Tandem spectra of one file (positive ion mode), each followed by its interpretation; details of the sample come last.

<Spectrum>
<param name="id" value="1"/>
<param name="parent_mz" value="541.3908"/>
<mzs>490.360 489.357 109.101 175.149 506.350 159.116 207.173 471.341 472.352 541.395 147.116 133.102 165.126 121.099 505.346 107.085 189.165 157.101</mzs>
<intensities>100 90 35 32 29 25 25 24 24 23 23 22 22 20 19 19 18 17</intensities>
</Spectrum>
Mass differences fit H2O + NH3 to 506.350. Candidate ion formulas, none certain: C35H49N4O+ (96% of fragment height); C28H53N4O6+ (96% of fragment height). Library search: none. Eluted at 195 s.

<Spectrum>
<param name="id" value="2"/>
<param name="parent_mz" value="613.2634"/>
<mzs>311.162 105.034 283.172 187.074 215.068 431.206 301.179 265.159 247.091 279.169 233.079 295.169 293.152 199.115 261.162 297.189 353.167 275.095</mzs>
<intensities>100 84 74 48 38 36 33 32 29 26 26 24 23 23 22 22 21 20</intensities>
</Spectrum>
[M+H]+ of C33H40O11; a weak lead is C=C1C(OC(C)=O)C(O)C(=O)C(C)(C)C=CC(C)C(=O)C2(OC(C)=O)CC(C)C(OC(=O)c3ccccc3)C2C1OC(C)=O or something close to it. Confidence 0.51. Eluted at 196 s.
Ranked candidates for C33H40O11 [M+H]+: 4% C=C1C(OC(C)=O)C(O)C(=O)C(C)(C)C=CC(C)C(=O)C2(OC(C)=O)CC(C)C(OC(C)=O)C2C1OC(=O)c1ccccc1 | 4% Pubescenol, C=C1CC(OC(C)=O)C(=O)C(C)(C)C=CC(C)C(=O)C2(OC(C)=O)CC(C)C(OC(=O)c3ccccc3)C2(O)C1OC(C)=O | 3% C=C1C(OC(C)=O)C(O)C(=O)C(C)(C)C=CC(C)C(=O)C2(OC(C)=O)CC(C)C(OC(=O)c3ccccc3)C2C1OC(C)=O | 89% something else

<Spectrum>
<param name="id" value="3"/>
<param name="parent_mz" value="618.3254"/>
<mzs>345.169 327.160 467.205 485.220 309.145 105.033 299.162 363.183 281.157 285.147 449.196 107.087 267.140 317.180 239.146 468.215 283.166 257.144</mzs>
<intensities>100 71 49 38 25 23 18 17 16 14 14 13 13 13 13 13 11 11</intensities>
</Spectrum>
Ion C33H48NO10+, likely [M+NH4]+ of C33H44O10; structure open. A better scan would help confirm this. Confidence 0.77. Eluted at 211 s.

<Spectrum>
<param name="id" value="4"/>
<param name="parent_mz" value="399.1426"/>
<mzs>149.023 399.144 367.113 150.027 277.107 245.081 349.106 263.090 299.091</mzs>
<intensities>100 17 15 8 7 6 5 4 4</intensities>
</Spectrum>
Mass differences fit CH4O to 367.113. Ion C22H23O7+, likely [M+H]+ of C22H22O7; structure open. Confidence 0.85. Eluted at 211 s.

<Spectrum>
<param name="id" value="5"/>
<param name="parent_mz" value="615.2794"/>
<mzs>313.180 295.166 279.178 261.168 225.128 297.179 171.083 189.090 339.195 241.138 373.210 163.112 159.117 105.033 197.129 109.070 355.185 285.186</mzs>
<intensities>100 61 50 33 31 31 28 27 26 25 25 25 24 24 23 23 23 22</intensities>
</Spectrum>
Tentative composition C33H43O11+. Confidence 0.68. Eluted at 212 s.

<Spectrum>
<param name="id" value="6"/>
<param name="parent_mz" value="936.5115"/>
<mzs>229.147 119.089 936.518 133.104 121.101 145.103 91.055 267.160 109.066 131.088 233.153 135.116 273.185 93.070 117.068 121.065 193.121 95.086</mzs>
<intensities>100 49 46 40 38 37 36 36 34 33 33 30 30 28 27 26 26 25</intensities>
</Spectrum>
Small ions: 95.086 C7H11+, 93.070 C7H9+. Formula: undetermined. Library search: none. Eluted at 217 s.

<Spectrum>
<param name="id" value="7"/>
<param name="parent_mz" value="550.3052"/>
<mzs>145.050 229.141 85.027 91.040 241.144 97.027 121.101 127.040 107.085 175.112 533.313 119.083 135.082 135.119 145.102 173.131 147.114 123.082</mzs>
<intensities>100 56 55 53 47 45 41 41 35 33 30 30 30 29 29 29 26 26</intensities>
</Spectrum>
Tentative composition C29H44NO9+. A better scan would help confirm this. Confidence 0.68. Eluted at 220 s.

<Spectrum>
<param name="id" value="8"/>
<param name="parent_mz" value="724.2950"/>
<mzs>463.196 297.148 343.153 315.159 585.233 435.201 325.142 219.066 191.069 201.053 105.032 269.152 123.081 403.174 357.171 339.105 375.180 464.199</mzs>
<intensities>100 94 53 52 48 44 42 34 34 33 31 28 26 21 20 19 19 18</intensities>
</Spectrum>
[M+NH4]+ of C38H42O13; a weak lead is C=C1C(OC(=O)c2ccccc2)C(O)C(=O)C(C)(C)C=CC(C)C(=O)C2(OC(C)=O)C(C1OC(=O)c1ccccc1)C(OC(C)=O)C(C)(O)C2O or something close to it. Confidence 0.51. Eluted at 229 s.
Ranked candidates for C38H42O13 [M+NH4]+: 27% C=C1C(OC(=O)c2ccccc2)C(O)C(=O)C(C)(C)C=CC(C)C(=O)C2(OC(C)=O)C(C1OC(=O)c1ccccc1)C(OC(C)=O)C(C)(O)C2O | 73% something else

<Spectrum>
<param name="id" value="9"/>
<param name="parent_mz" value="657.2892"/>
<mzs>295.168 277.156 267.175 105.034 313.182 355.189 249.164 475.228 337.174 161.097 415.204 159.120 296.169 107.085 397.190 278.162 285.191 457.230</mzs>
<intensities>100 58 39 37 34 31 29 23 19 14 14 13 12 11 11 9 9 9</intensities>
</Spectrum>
Tentative composition C35H45O12+. Confidence 0.87. Eluted at 237 s.

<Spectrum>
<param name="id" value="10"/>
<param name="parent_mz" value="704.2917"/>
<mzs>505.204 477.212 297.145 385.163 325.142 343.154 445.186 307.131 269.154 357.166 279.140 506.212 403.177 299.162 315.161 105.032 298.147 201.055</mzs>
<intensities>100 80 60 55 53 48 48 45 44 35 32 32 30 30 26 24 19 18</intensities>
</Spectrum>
Tentative composition C35H46NO14+. Confidence 0.57. Eluted at 239 s.

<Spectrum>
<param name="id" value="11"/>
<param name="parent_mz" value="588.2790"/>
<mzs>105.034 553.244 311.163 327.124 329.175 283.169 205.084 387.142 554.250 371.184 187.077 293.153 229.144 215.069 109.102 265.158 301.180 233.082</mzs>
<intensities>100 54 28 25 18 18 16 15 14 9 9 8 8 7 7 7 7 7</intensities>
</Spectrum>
Mass differences fit H2O + NH3 to 553.244. Tentative composition C31H42NO10+. Another ion of the same compound would help confirm this. Confidence 0.86. Eluted at 240 s.

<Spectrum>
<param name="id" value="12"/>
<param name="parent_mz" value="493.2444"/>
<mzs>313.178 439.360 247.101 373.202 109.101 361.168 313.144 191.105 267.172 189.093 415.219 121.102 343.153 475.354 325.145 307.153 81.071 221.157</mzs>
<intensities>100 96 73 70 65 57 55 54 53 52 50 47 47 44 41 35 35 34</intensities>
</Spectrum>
Mass differences fit C6H12O6 to 313.178. Small ions: 81.071 C6H9+. Formula: undetermined. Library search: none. Eluted at 243 s.

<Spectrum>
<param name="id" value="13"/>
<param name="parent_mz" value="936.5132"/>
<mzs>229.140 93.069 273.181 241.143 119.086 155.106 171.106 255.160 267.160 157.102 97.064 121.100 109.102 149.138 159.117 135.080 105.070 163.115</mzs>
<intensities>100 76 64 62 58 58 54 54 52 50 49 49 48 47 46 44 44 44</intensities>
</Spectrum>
Small ions: 149.138 C5H17N4O+, 109.102 C8H13+. Formula: undetermined. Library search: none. Eluted at 247 s.

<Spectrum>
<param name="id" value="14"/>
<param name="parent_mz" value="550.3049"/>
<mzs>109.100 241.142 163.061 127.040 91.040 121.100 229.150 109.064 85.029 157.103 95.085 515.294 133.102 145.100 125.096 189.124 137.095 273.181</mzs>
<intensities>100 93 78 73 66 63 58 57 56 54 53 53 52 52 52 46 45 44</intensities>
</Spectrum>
Small ions: 85.029 C4H5O2+. Formula: undetermined. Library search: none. Eluted at 248 s.

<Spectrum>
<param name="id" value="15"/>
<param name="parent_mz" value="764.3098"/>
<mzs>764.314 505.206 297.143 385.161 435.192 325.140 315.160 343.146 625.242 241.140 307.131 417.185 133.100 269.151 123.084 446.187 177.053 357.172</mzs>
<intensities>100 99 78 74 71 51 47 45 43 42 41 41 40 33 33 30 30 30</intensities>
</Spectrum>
Tentative composition C37H50NO16+. Confidence 0.57. Eluted at 250 s.

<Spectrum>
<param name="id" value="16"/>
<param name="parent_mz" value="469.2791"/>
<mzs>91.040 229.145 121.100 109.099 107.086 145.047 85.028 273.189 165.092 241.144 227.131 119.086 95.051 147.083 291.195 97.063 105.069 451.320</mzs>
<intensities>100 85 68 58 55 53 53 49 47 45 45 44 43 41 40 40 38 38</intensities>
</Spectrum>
Tentative composition C25H41O8+. Confidence 0.59. Eluted at 253 s.

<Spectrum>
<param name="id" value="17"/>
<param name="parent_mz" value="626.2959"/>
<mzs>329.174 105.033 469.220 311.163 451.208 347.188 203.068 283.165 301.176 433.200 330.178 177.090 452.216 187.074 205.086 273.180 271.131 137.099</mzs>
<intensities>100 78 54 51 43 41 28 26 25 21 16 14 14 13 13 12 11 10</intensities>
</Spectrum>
Tentative composition C34H44NO10+. Confidence 0.59. Eluted at 254 s.

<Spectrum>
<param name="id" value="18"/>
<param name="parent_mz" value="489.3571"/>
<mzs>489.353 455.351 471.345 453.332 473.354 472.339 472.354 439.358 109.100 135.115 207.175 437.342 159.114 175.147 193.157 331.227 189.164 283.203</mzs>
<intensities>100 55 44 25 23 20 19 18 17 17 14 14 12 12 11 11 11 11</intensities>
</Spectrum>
Mass differences fit H2O to 471.345, 2 H2O to 453.332. Tentative composition C30H49O5+. Confidence 0.89. Eluted at 265 s.

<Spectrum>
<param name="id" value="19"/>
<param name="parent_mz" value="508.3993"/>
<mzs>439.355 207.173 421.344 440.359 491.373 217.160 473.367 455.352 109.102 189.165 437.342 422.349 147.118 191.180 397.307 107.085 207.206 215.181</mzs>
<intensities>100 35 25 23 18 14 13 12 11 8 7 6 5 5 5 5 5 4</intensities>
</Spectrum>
Mass differences fit NH3 to 491.373. Tentative composition C30H54NO5+. Eluted at 265 s.

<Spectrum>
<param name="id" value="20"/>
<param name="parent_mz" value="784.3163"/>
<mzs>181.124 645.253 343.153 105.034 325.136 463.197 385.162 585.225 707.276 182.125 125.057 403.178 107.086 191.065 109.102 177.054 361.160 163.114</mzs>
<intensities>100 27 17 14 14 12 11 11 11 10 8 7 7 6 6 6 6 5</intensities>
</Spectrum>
Small ions: 109.102 C8H13+, 107.086 C8H11+. Formula: undetermined. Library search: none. Eluted at 268 s.

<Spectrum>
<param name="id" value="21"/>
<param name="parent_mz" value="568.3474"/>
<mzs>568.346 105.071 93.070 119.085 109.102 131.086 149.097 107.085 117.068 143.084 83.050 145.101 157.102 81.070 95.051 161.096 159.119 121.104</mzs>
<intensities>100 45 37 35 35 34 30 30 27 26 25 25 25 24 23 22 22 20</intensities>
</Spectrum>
Small ions: 109.102 C8H13+, 95.051 C6H7O+, 93.070 C7H9+. Candidate ion formulas, none certain: C30H50NO9+ (91% of fragment height). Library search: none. Eluted at 270 s.

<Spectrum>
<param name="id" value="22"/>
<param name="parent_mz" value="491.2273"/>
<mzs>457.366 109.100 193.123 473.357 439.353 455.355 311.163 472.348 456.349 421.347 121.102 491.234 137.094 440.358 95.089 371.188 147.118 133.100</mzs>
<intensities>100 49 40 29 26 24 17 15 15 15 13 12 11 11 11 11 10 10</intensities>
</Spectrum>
Mass differences fit C6H12O6 to 311.163. Formula: undetermined. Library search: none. Eluted at 271 s.

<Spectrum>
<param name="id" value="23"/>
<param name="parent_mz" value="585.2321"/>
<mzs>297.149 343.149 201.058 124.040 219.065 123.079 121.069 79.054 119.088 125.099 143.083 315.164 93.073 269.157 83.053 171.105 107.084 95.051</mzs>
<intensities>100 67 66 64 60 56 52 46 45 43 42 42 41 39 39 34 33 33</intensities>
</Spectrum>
Small ions: 95.051 C6H7O+. Formula: undetermined. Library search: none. Eluted at 271 s.

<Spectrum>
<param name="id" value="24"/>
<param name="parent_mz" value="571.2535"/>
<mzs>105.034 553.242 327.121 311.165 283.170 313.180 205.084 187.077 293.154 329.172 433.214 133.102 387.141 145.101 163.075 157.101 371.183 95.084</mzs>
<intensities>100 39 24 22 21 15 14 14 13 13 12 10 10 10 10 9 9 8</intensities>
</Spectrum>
Mass differences fit H2O to 553.242. Tentative composition C31H39O10+. Confidence 0.81. Eluted at 275 s.
Ranked candidates for C31H38O10 [M+H]+: 7% orthosiphol I, C=CC1(C)CC(=O)C2C(O)(C1=O)C(O)CC1C(C)(C)C(OC(C)=O)C(OC(C)=O)C(OC(=O)c3ccccc3)C12C | 4% Orthosiphol M, C=CC1(C)CC(=O)C2C(O)(C1=O)C(OC(C)=O)CC1C(C)(C)C(O)C(OC(C)=O)C(OC(=O)c3ccccc3)C12C | 89% something else

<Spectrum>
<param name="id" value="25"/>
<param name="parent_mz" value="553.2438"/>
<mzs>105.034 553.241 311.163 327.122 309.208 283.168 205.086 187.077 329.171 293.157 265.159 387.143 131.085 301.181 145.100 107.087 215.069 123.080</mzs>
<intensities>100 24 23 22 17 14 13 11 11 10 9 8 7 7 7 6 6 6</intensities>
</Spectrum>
Tentative composition C31H37O9+. Confidence 0.57. Eluted at 278 s.

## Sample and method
Organism: Euphorbia cyparissias
Acquired on: Maxis II q-TOF
Preparation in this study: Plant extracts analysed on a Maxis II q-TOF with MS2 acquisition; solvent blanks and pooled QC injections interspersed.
Dataset: Various plant parts
MassIVE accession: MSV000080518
